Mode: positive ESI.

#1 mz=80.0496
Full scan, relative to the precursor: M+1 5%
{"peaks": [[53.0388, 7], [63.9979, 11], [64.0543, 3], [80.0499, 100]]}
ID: Tentative composition C5H6N+. Retention 333 s. Energy setting: 35.

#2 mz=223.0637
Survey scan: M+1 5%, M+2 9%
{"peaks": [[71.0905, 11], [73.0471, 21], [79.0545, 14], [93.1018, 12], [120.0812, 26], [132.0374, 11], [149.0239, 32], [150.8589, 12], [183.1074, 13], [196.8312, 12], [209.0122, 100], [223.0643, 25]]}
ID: Fragments with one fitting formula: 120.0812 C8H10N+, 79.0545 C6H7+. Retention 334 s. Energy setting: 35.

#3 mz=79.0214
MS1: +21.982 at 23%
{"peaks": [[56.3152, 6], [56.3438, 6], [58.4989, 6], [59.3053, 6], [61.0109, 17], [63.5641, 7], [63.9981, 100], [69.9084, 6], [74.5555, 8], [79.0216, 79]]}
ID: Likely formula C2H6OS ([M+H]+, ion C2H7OS+). Estimated probability 0.77. Retention 335 s. Energy setting: 35.
Fragment ions: 61.0109 = C2H5S+ (H2O lost); 79.0216 = C2H7OS+ precursor
Structure candidates for C2H6OS [M+H]+, most likely first: Dimethyl sulfoxide, C[S+](C)[O-], p=0.44; 2-Mercaptoethanol, OCCS, p=0.15; 1-sulfanylethanol, CC(O)S, p=0.04; other, p=0.37

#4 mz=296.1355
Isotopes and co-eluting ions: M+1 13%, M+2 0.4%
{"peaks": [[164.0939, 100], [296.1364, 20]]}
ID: Tentatively N6,N6-Dimethyladenosine, CN(C)c1ncnc2c1ncn2C1OC(CO)C(O)C1O or a related isomer (C12H17N5O4, [M+H]+). A better scan would help confirm this. Estimated probability 0.57. Retention 338 s. Energy setting: 35.
Fragment ions: 164.0939 = C7H10N5+; 296.1364 = C12H18N5O4+ precursor
Structure candidates for C12H17N5O4 [M+H]+, most likely first: N6,N6-Dimethyladenosine, CN(C)c1ncnc2c1ncn2C1OC(CO)C(O)C1O, p=0.28; other, p=0.72

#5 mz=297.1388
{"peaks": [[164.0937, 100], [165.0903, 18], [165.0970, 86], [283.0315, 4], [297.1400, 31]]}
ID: Tentatively N6,N6-Dimethyladenosine, CN(C)c1ncnc2c1ncn2C1OC(CO)C(O)C1O or a related isomer (C12H17N5O4, [M+H]+). Class: Purine nucleosides. The selected precursor is its M+1 isotope peak. Estimated probability 0.57. The spectrum may be mixed. Retention 338 s. Energy setting: 35.

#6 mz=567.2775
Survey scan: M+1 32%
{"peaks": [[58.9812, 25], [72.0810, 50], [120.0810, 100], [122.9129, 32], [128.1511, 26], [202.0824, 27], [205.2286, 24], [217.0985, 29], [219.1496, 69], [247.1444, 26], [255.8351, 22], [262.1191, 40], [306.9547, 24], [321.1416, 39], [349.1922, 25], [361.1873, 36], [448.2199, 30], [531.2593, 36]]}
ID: Tentative composition C25H39N6O9+. Estimated probability 0.67. Retention 338 s. Energy setting: 35.
Fragment ions: 72.0810 = C4H10N+; 120.0810 = C8H10N+; 202.0824 = C7H12N3O4+; 217.0985 = C12H13N2O2+; 219.1496 = C13H19N2O+; 247.1444 = C14H19N2O2+; 262.1191 = C13H16N3O3+; 321.1416 = C11H21N4O7+; 349.1922 = C22H25N2O2+; 448.2199 = C21H30N5O6+; 531.2593 = C25H35N6O7+ (2 H2O lost)
Structure candidates for C25H38N6O9 [M+H]+, most likely first: CC(C)C(NC(=O)C(N)Cc1ccccc1)C(=O)NC(CC(N)=O)C(=O)NC(CO)C(=O)NC(C(=O)O)C(C)O (in silico), p=0.08; CC(C)C(NC(=O)C(N)Cc1ccccc1)C(=O)NC(CO)C(=O)NC(CC(N)=O)C(=O)NC(C(=O)O)C(C)O (in silico), p=0.03; other, p=0.89

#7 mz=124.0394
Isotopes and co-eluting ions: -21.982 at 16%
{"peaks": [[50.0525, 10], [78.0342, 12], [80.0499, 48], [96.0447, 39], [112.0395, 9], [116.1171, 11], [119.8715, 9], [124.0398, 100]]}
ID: Likely nicotinic acid, O=C(O)c1cccnc1 (C6H5NO2, [M+H]+). Estimated probability 0.73. Retention 339 s. Energy setting: 35.
Fragment ions: 78.0342 = C5H4N+ (CH2O2 lost); 80.0499 = C5H6N+ (CO2 lost); 96.0447 = C5H6NO+ (CO lost); 124.0398 = C6H6NO2+ precursor
Structure candidates for C6H5NO2 [M+H]+, most likely first: nicotinic acid, O=C(O)c1cccnc1, p=0.73; Isonicotinic acid, O=C(O)c1ccncc1, p=0.07; 1,4-dihydrofuro[3,4-b]pyrrol-6-one, O=C1OCc2cc[nH]c21, p=0.03; other, p=0.17

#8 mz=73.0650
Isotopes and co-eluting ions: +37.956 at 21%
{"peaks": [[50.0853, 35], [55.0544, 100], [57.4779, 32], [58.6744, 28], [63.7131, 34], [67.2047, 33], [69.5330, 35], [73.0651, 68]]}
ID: Ion formula C4H9O+; adduct and structure open. A better scan would help confirm this. Much of the strong signal is not assigned to this ion. Retention 339 s. Energy setting: 35.

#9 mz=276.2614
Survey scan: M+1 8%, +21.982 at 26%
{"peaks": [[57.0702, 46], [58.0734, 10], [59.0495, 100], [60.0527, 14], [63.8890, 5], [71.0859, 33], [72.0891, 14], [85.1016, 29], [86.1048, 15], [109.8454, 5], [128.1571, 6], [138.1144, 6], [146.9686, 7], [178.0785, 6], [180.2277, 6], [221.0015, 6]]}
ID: Likely formula C16H34O3 ([M+H]+, ion C16H35O3+). The selected precursor is its M+1 isotope peak. Estimated probability 0.92. Retention 340 s. Energy setting: 35.

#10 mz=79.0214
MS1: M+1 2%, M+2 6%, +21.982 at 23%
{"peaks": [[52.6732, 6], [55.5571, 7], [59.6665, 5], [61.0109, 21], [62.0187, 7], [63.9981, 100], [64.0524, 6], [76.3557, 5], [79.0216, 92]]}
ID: Dimethyl sulfoxide, C[S+](C)[O-]; C2H6OS, [M+H]+. No standard was run. Estimated probability 0.90. Retention 341 s. Energy setting: 35.
Fragment ions: 61.0109 = C2H5S+ (H2O lost); 79.0216 = C2H7OS+ precursor
Structure candidates for C2H6OS [M+H]+, most likely first: Dimethyl sulfoxide, C[S+](C)[O-], p=0.90; other, p=0.10

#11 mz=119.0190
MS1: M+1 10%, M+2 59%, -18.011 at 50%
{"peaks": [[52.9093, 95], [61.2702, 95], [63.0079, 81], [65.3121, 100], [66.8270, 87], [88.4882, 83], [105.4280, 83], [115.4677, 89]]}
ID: Likely magnesium adduct ion: MgC2H7O4+. A better scan would help confirm this. Estimated probability 0.71. Retention 341 s. Energy setting: 35.

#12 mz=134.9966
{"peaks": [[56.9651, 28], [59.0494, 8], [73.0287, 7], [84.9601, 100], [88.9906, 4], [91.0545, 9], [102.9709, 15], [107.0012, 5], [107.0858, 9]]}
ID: Likely calcium adduct ion: CaC2H7O4+. Estimated probability 0.78. The spectrum may be mixed. Retention 342 s. Energy setting: 35.

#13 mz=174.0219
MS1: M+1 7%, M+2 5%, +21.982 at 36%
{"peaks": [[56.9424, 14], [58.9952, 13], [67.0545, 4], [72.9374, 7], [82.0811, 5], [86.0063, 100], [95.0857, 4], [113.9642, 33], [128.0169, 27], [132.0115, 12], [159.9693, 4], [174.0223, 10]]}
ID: Likely formula C6H7NO3S ([M+H]+, ion C6H8NO3S+). Estimated probability 0.71. Retention 343 s. Energy setting: 35.
Fragment ions: 58.9952 = C2H3S+; 67.0545 = C5H7+; 86.0063 = C3H4NS+ (C3H4O3 lost); 113.9642 = C3NO2S+ (C3H8O lost); 128.0169 = C5H6NOS+ (CH2O2 lost); 132.0115 = C4H6NO2S+ (C2H2O lost); 174.0223 = C6H8NO3S+ precursor
Structure candidates for C6H7NO3S [M+H]+, most likely first: CC(=O)C1=NC(C(=O)O)CS1 (in silico), p=0.16; 7-oxo-4-thia-1-azabicyclo[3.2.0]heptane-2-carboxylic acid, O=C(O)C1CSC2CC(=O)N21, p=0.10; 7-oxo-3-thia-1-azabicyclo[3.2.0]heptane-2-carboxylic acid, O=C(O)C1SCC2CC(=O)N21, p=0.04; other, p=0.70

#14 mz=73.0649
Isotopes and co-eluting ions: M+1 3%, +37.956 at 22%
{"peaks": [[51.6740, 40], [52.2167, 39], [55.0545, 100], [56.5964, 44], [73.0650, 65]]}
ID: Ion formula C4H9O+; adduct and structure open. A better scan would help confirm this. Retention 344 s. Energy setting: 35.

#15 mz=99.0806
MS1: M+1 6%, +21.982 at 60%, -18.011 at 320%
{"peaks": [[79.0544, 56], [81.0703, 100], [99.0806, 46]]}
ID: Likely formula C6H10O ([M+H]+, ion C6H11O+). Estimated probability 0.84. Retention 344 s. Energy setting: 35.
Fragment ions: 81.0703 = C6H9+ (H2O lost); 99.0806 = C6H11O+ precursor
Structure candidates for C6H10O [M+H]+, most likely first: Cyclohexanone, O=C1CCCCC1, p=0.12; 4-Hexenal, CC=CCCC=O, p=0.06; 5-Hexene-2-one, C=CCCC(C)=O, p=0.03; other, p=0.79

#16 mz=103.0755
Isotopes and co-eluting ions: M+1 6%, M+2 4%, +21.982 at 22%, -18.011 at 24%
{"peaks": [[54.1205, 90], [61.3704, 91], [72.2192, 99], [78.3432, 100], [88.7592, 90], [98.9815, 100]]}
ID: Tentative composition C5H11O2+. A better scan would help confirm this. Much of the strong signal is not assigned to this ion. Retention 344 s. Energy setting: 35.

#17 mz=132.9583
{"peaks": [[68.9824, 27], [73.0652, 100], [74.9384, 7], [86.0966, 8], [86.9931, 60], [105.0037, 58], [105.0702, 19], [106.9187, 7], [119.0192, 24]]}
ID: Unassigned. The spectrum may be mixed. Retention 346 s. Energy setting: 35.

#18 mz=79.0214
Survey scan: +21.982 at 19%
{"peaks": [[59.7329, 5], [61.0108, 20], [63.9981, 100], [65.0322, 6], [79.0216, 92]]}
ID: Likely formula C2H6OS ([M+H]+, ion C2H7OS+). Estimated probability 0.77. Retention 346 s. Energy setting: 35.
Fragment ions: 61.0108 = C2H5S+ (H2O lost); 79.0216 = C2H7OS+ precursor
Structure candidates for C2H6OS [M+H]+, most likely first: Dimethyl sulfoxide, C[S+](C)[O-], p=0.44; 2-Mercaptoethanol, OCCS, p=0.15; 1-sulfanylethanol, CC(O)S, p=0.06; other, p=0.35

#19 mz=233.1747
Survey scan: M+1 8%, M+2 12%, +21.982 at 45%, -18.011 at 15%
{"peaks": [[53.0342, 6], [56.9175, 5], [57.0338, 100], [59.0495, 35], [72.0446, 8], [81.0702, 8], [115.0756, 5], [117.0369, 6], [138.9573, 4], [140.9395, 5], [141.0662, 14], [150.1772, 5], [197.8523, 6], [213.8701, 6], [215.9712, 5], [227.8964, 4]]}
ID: Tentative composition C12H25O4+. A better scan would help confirm this. Estimated probability 0.90. Retention 348 s. Energy setting: 35.
Fragment ions: 57.0338 = C3H5O+; 59.0495 = C3H7O+; 81.0702 = C6H9+; 115.0756 = C6H11O2+

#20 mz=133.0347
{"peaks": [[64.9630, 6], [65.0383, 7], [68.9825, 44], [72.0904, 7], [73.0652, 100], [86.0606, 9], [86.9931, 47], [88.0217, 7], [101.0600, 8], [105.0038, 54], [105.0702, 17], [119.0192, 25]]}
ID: Likely magnesium adduct ion: MgC3H9O4+. Estimated probability 0.97. The spectrum may be mixed. Retention 349 s. Energy setting: 35.

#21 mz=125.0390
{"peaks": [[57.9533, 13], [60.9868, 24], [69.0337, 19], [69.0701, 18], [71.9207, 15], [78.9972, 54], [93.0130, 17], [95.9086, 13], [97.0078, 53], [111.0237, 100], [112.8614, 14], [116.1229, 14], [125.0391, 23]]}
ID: Likely aluminium adduct ion: AlC2H10O4+. Estimated probability 0.86. Retention 349 s. Energy setting: 35.

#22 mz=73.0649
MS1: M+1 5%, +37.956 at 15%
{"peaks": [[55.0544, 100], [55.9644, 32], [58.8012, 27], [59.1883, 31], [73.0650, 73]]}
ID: Ion formula C4H9O+; adduct and structure open. A better scan would help confirm this. Estimated probability 0.98. Retention 349 s. Energy setting: 35.
Fragment ions: 55.0544 = C4H7+ (H2O lost); 73.0650 = C4H9O+ precursor
Structure candidates for C4H8O [M+H]+, most likely first: 2-methylpropanal, CC(C)C=O, p=0.13; Butanone, CCC(C)=O, p=0.07; Butanal, CCCC=O, p=0.03; other, p=0.77

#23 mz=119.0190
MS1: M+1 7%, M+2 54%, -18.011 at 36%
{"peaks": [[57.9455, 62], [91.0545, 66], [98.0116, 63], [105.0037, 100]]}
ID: Likely magnesium adduct ion: MgC2H7O4+. A better scan would help confirm this. Estimated probability 0.73. Retention 349 s. Energy setting: 35.

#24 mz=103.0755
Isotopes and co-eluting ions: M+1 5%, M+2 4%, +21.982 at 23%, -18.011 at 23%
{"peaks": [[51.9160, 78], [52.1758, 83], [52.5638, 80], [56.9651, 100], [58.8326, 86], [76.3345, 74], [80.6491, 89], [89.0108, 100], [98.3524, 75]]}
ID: Likely formula C5H10O2 ([M+H]+, ion C5H11O2+). Much of the strong signal is not assigned to this ion. Retention 349 s. Energy setting: 35.

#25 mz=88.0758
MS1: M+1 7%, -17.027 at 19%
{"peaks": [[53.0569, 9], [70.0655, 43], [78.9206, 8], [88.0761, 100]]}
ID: Likely formula C4H9NO ([M+H]+, ion C4H10NO+). Estimated probability 0.77. Retention 350 s. Energy setting: 35.
Fragment ions: 70.0655 = C4H8N+ (H2O lost); 88.0761 = C4H10NO+ precursor
Structure candidates for C4H9NO [M+H]+, most likely first: 2-(1-Aziridinyl)ethanol, OCCN1CC1, p=0.26; (1-methylaziridin-2-yl)methanol, CN1CC1CO, p=0.05; 1-(methylamino)prop-2-en-1-ol, C=CC(O)NC, p=0.04; other, p=0.65

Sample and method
Species: Vibrio cholerae
Acquired on: Thermo Fusion Orbitrap
Strain: N16961 background
Material: bacterial cells
Method: rp pos
This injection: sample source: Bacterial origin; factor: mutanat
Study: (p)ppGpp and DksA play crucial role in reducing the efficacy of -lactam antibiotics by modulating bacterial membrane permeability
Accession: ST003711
